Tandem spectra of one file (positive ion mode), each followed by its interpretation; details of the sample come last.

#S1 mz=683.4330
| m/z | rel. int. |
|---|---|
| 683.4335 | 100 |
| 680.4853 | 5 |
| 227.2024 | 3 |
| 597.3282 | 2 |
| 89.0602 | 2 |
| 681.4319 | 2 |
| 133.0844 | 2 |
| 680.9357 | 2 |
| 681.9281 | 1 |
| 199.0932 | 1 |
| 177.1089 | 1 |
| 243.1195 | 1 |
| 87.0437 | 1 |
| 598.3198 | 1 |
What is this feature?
Ion formula C35H64NaO11+; adduct and structure open. This ion alone may not settle the call. tR 386 s.

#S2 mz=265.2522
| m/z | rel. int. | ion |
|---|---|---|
| 265.2539 | 100 | C18H33O+ precursor |
| 247.2426 | 36 | C18H31+ (loss of H2O) |
| 97.1013 | 18 | C7H13+ |
| 135.1179 | 12 |  |
| 248.2458 | 12 |  |
| 83.0854 | 11 | C6H11+ |
| 163.1457 | 9 |  |
| 111.1161 | 8 | C8H15+ |
| 95.0851 | 8 | C7H11+ |
| 121.1016 | 8 | C9H13+ |
| 123.1187 | 7 |  |
| 81.0714 | 7 |  |
| 164.1515 | 6 |  |
| 191.1798 | 6 | C14H23+ (loss of C4H10O) |
Annotation?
Ion formula C18H33O+; adduct and structure open. tR 392 s.

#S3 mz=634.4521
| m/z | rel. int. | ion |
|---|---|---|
| 634.4531 | 100 | C33H64NO10+ precursor |
| 89.0595 | 25 | C4H9O2+ |
| 617.4263 | 21 | C33H61O10+ (loss of NH3) |
| 133.0858 | 19 |  |
| 247.2061 | 14 | C17H27O+ |
| 291.2313 | 13 | C19H31O2+ |
| 631.4393 | 10 |  |
| 177.1111 | 8 |  |
| 618.4301 | 8 |  |
| 165.0917 | 8 | C10H13O2+ |
| 553.2970 | 7 |  |
| 121.0645 | 6 | C8H9O+ |
| 631.3790 | 5 |  |
| 632.4411 | 5 |  |
What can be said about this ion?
Tentatively Nonoxynol-9, CCCCCCCCCc1ccc(OCCOCCOCCOCCOCCOCCOCCOCCOCCO)cc1 (C33H60O10, [M+NH4]+). tR 386 s.
Chance of each structure for C33H60O10 [M+NH4]+: Nonoxynol-9, CCCCCCCCCc1ccc(OCCOCCOCCOCCOCCOCCOCCOCCOCCO)cc1 0.66 | CCC(C)CC(C)(CC)c1ccc(OCCOCCOCCOCCOCCOCCOCCOCCOCCO)cc1 0.05 | CCC(C)CCC(CC)c1ccc(OCCOCCOCCOCCOCCOCCOCCOCCOCCO)cc1 0.05 | CCCCCCC(C)(C)c1ccc(OCCOCCOCCOCCOCCOCCOCCOCCOCCO)cc1 0.03 | none of these 0.21

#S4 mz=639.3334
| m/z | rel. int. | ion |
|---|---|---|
| 639.3366 | 100 | C31H52NaO12+ precursor |
| 579.3145 | 28 |  |
| 637.3569 | 27 |  |
| 519.2919 | 12 |  |
| 459.2714 | 11 | C25H40NaO6+ |
| 580.3223 | 8 |  |
| 399.2495 | 7 | C23H36NaO4+ |
| 227.1985 | 6 |  |
| 257.2271 | 6 | C19H29+ |
| 89.0607 | 5 |  |
| 133.0873 | 5 |  |
| 520.2927 | 5 |  |
| 577.3271 | 4 |  |
| 339.2267 | 3 | C21H32NaO2+ |
Annotation?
Best ion formula, uncertain: C31H52NaO12+. This scan alone may not settle the call. tR 394 s.

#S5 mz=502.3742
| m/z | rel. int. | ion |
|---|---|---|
| 485.3466 | 100 | C27H49O7+ (loss of NH3) |
| 359.2063 | 68 | C18H31O7+ |
| 502.3740 | 62 | C27H52NO7+ precursor |
| 133.0857 | 39 |  |
| 486.3495 | 39 |  |
| 89.0602 | 33 |  |
| 165.0895 | 25 |  |
| 121.0667 | 24 |  |
| 247.2062 | 19 | C17H27O+ |
| 177.1132 | 18 |  |
| 209.1216 | 15 |  |
| 487.3502 | 13 |  |
| 291.2305 | 11 |  |
| 500.3230 | 9 |  |
Which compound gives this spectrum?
C27H52NO7+; most likely C27H48O7 as [M+NH4]+. No structure assigned. tR 389 s.
Chance of each structure for C27H48O7 [M+NH4]+: CCCCCCC(C)(C)c1ccc(OCCOCCOCCOCCOCCOCCO)cc1 0.13 | CCCCCCCCCc1ccc(OCCOCCOCCOCCOCCOCCO)cc1 0.12 | none of these 0.75

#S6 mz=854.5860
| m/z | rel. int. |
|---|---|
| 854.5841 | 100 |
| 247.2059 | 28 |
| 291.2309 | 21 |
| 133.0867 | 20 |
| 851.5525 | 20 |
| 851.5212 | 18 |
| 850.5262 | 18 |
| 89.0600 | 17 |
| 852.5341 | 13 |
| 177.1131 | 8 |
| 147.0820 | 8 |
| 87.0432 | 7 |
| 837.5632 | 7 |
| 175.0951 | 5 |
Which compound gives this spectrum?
Tentatively CCCCCCCCCc1ccc(OCCOCCOCCOCCOCCOCCOCCOCCOCCOCCOCCOCCOCCOCCO)cc1 (C43H80O15, [M+NH4]+). tR 384 s.

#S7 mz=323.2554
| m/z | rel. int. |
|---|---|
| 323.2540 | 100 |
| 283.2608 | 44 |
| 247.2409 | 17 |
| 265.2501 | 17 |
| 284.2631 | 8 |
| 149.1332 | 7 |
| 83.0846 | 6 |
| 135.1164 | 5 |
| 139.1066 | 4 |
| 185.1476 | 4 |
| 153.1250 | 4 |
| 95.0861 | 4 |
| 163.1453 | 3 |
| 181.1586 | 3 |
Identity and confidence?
Best ion formula, uncertain: C18H36NaO3+. tR 391 s.

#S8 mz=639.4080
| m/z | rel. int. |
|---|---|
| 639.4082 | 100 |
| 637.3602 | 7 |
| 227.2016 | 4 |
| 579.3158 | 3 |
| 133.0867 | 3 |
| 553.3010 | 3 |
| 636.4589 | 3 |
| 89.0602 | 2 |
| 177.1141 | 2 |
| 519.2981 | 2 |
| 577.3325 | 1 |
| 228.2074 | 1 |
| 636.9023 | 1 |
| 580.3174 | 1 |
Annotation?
Best ion formula, uncertain: C35H59O10+. This scan alone may not settle the call. tR 386 s.

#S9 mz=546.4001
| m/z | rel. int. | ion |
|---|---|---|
| 546.4003 | 100 | C29H56NO8+ precursor |
| 529.3734 | 88 | C29H53O8+ (loss of NH3) |
| 133.0868 | 40 |  |
| 89.0608 | 32 |  |
| 530.3792 | 26 |  |
| 291.2320 | 24 | C19H31O2+ |
| 247.2071 | 23 |  |
| 177.1122 | 22 |  |
| 121.0652 | 14 | C8H9O+ |
| 403.2352 | 11 |  |
| 165.0912 | 11 | C10H13O2+ |
| 335.2591 | 8 |  |
| 147.0815 | 8 |  |
| 231.2123 | 8 |  |
What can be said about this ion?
C29H56NO8+; most likely C29H52O8 as [M+NH4]+. No structure assigned. This scan alone may not settle the call. tR 388 s.
Chance of each structure for C29H52O8 [M+NH4]+: CCCCCCCCCc1ccc(OCCOCCOCCOCCOCCOCCOCCO)cc1 0.39 | CCCCCCCCCc1ccccc1OCCOCCOCCOCCOCCOCCOCCO 0.06 | none of these 0.55

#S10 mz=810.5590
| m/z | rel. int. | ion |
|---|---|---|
| 810.5585 | 100 | C41H80NO14+ precursor |
| 247.2052 | 33 | C17H27O+ |
| 291.2328 | 25 | C19H31O2+ |
| 133.0861 | 24 |  |
| 807.5385 | 18 |  |
| 89.0601 | 18 | C4H9O2+ |
| 807.4594 | 17 |  |
| 177.1121 | 15 |  |
| 87.0436 | 12 | C4H7O2+ |
| 808.5513 | 8 |  |
| 749.4075 | 7 |  |
| 147.0813 | 7 |  |
| 808.4824 | 7 |  |
| 793.5375 | 6 |  |
Best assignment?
Best ion formula, uncertain: C41H80NO14+. This scan alone may not settle the call. tR 384 s.
Chance of each structure for C41H76O14 [M+NH4]+: CCCCCCCCCc1ccc(OCCOCCOCCOCCOCCOCCOCCOCCOCCOCCOCCOCCOCCO)cc1 0.27 | none of these 0.73

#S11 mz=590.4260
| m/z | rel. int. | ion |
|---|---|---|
| 590.4265 | 100 | C31H60NO9+ precursor |
| 573.3984 | 36 | C31H57O9+ (loss of NH3) |
| 133.0851 | 28 |  |
| 247.2059 | 18 | C17H27O+ |
| 177.1122 | 18 |  |
| 89.0603 | 17 |  |
| 291.2320 | 15 | C19H31O2+ |
| 587.4156 | 11 |  |
| 147.0820 | 9 |  |
| 221.1400 | 7 |  |
| 588.3796 | 6 |  |
| 574.3993 | 6 |  |
| 103.0388 | 6 | C4H7O3+ |
| 447.2576 | 6 | C22H39O9+ |
Which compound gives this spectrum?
Best ion formula, uncertain: C31H60NO9+. tR 386 s.

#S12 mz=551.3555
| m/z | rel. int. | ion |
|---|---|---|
| 551.3557 | 100 | C31H51O8+ precursor |
| 493.2757 | 6 | C27H41O8+ (loss of C4H10) |
| 227.2006 | 4 | C14H27O2+ |
| 433.2582 | 4 | C25H37O6+ |
| 465.2419 | 3 |  |
| 231.2093 | 3 | C17H27+ |
| 373.2342 | 2 |  |
| 89.0599 | 2 |  |
| 494.2820 | 2 |  |
| 199.0973 | 1 | C10H15O4+ |
| 291.2347 | 1 |  |
| 85.1011 | 1 | C6H13+ |
| 425.2142 | 1 | C22H33O8+ |
| 186.0847 | 1 |  |
Best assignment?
Best ion formula, uncertain: C31H51O8+. This scan alone may not settle the call. tR 388 s.

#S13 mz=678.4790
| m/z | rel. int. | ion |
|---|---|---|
| 678.4783 | 100 | C35H68NO11+ precursor |
| 133.0857 | 21 |  |
| 247.2058 | 19 | C17H27O+ |
| 291.2324 | 18 | C19H31O2+ |
| 675.4691 | 16 |  |
| 661.4534 | 15 | C35H65O11+ (loss of NH3) |
| 89.0598 | 14 | C4H9O2+ |
| 676.4766 | 9 |  |
| 221.1375 | 7 | C10H21O5+ |
| 177.1127 | 7 |  |
| 121.0644 | 6 | C8H9O+ |
| 675.3878 | 6 |  |
| 597.3318 | 6 |  |
| 85.1008 | 6 | C6H13+ |
Best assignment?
[M+NH4]+ of C35H64O11; a weak lead is CCCCCCCCCc1ccc(OCCOCCOCCOCCOCCOCCOCCOCCOCCOCCO)cc1 or something close to it. tR 386 s.
Chance of each structure for C35H64O11 [M+NH4]+: CCCCCCCCCc1ccc(OCCOCCOCCOCCOCCOCCOCCOCCOCCOCCO)cc1 0.26 | CCCCCCC(C)(C)c1ccc(OCCOCCOCCOCCOCCOCCOCCOCCOCCOCCO)cc1 0.19 | none of these 0.55

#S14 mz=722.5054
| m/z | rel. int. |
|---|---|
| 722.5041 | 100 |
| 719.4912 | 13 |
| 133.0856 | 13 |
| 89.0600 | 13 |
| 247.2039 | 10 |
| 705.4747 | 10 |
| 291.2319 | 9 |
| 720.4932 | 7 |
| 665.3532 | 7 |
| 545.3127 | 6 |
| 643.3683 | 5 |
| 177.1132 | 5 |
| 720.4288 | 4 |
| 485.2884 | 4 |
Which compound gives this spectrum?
Ion formula C37H72NO12+; adduct and structure open. tR 385 s.

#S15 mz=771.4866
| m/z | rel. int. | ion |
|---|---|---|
| 771.4875 | 100 | C39H72NaO13+ precursor |
| 89.0589 | 4 | C4H9O2+ |
| 768.5394 | 3 |  |
| 685.3772 | 3 | C33H58NaO13+ (loss of C6H14) |
| 767.5355 | 3 |  |
| 768.9896 | 3 |  |
| 133.0856 | 2 |  |
| 227.2032 | 2 |  |
| 769.4577 | 1 |  |
| 248.2116 | 1 |  |
| 769.5197 | 1 |  |
| 87.0437 | 1 | C4H7O2+ |
| 291.2327 | 1 | C19H31O2+ |
| 323.2572 | 1 | C20H35O3+ |
Best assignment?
Best ion formula, uncertain: C39H72NaO13+. tR 385 s.
Chance of each structure for C39H72O13 [M+Na]+: CCCCCCCCCc1ccc(OCCOCCOCCOCCOCCOCCOCCOCCOCCOCCOCCOCCO)cc1 0.17 | none of these 0.83

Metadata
Organism or sample type: Homo sapiens
MS platform: maXis impact HD
Material: stool (fecal swab)
Method: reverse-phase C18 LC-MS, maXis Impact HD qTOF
Extract: 90% ethanol-water
Title: American Gut Phase 1 - Metabolomics
Repository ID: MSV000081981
